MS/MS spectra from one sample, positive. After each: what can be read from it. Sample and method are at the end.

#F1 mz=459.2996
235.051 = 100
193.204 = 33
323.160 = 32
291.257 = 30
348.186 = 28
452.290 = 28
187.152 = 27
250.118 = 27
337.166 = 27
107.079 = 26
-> Best ion formula, uncertain: C28H44O3P+. This scan alone may not settle the call. Some main peaks are unassigned, so the spectrum may be mixed. RT 489 s.

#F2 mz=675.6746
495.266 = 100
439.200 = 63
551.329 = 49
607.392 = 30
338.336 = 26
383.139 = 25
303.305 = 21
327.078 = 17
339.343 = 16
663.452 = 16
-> Best ion formula, uncertain: C44H87N2O2+. This scan alone may not settle the call. Some main peaks are unassigned, so the spectrum may be mixed. RT 498 s.

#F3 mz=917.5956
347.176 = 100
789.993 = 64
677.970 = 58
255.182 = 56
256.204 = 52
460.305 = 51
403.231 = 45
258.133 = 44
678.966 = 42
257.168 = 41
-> Best ion formula, uncertain: C56H87O6P2+. Another ion of the same compound would help confirm this. RT 488 s.

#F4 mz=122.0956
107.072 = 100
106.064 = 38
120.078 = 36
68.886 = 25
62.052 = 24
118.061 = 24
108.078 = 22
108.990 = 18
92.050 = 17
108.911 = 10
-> Likely formula C8H11N ([M+H]+, ion C8H12N+). This scan alone may not settle the call. RT 530 s.
Peak formulas, by exact mass: 92.050 C6H6N+ loss of C2H6 | 106.064 C7H8N+ loss of CH4
Chance of each structure for C8H11N [M+H]+: N,N-Dimethylaniline, CN(C)c1ccccc1, p=0.23 | something else, p=0.77

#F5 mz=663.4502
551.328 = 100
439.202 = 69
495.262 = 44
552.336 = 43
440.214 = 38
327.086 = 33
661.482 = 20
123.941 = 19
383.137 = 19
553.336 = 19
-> [M+H]+ of C42H63O4P; best candidate, uncertain: Tris(2,4-di-tert-butylphenyl)phosphate, CC(C)(C)c1ccc(OP(=O)(Oc2ccc(C(C)(C)C)cc2C(C)(C)C)Oc2ccc(C(C)(C)C)cc2C(C)(C)C)c(C(C)(C)C)c1. RT 519 s.

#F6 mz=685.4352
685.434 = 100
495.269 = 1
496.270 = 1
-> [M+Na]+ of C42H63O4P, probably Tris(2,4-di-tert-butylphenyl)phosphate, CC(C)(C)c1ccc(OP(=O)(Oc2ccc(C(C)(C)C)cc2C(C)(C)C)Oc2ccc(C(C)(C)C)cc2C(C)(C)C)c(C(C)(C)C)c1. Class: Organic phosphoric acids and derivatives. Another ion of the same compound would help confirm this. RT 490 s.
Peak formulas, by exact mass: 495.269 C30H40O4P+ | 685.434 precursor

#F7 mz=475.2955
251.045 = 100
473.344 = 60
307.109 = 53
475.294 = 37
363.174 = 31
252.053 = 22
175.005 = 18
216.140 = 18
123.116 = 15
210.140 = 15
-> Best ion formula, uncertain: C28H44O4P+. RT 526 s.

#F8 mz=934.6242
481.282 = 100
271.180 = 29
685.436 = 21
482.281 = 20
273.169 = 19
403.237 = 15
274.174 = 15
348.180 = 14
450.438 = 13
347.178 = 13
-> Likely formula C28H43O3P ([2M+NH4]+, ion C56H90NO6P2+). Class: Benzene and substituted derivatives. Another ion of the same compound would help confirm this. RT 488 s.

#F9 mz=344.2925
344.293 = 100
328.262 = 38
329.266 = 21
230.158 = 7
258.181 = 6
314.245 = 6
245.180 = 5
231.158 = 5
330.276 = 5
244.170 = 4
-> Best ion formula, uncertain: C23H38NO+. RT 509 s.
Peak formulas, by exact mass: 244.170 C16H22NO+ | 258.181 C17H24NO+ loss of C6H14 | 314.245 C21H32NO+ loss of C2H6 | 328.262 C22H34NO+ loss of CH4 | 330.276 C22H36NO+ loss of CH2 | 344.293 precursor

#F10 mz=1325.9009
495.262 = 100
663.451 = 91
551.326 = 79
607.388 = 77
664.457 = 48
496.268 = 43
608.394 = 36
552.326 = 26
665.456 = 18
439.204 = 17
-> Best ion formula, uncertain: C84H127O8P2+. Another ion of the same compound would help confirm this. Some main peaks are unassigned, so the spectrum may be mixed. RT 503 s.

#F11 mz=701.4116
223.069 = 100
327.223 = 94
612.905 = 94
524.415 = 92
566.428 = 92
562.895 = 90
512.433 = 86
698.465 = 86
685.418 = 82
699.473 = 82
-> Best ion formula, uncertain: C42H63KO4P+. Another ion of the same compound would help confirm this. RT 511 s.

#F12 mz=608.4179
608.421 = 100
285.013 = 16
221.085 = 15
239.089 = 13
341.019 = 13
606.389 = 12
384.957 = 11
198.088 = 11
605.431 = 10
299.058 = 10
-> Best ion formula, uncertain: C36H60NNaO3P+. Another ion of the same compound would help confirm this. RT 528 s.

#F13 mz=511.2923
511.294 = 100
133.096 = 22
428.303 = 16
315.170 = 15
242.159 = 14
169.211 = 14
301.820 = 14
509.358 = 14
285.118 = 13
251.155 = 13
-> Best ion formula, uncertain: C29H45NaO4P+. Another ion of the same compound would help confirm this. RT 489 s.

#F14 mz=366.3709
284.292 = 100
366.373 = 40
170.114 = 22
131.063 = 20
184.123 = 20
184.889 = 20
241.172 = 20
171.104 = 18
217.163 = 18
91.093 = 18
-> Best ion formula, uncertain: C24H48NO+. This scan alone may not settle the call. Some main peaks are unassigned, so the spectrum may be mixed. RT 520 s.

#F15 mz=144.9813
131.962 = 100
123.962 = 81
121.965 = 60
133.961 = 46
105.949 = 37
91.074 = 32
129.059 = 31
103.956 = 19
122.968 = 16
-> Reads as inorganic or metal-containing ion. RT 523 s.

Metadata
Mass spectrometer: maXis
Preparation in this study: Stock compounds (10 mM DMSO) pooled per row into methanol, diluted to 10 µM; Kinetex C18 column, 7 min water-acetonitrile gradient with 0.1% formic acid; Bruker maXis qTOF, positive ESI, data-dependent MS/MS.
Run type: standard
Dose: 10 µM
Extract: methanol
Dataset: NIH Pharmacologically Active Library
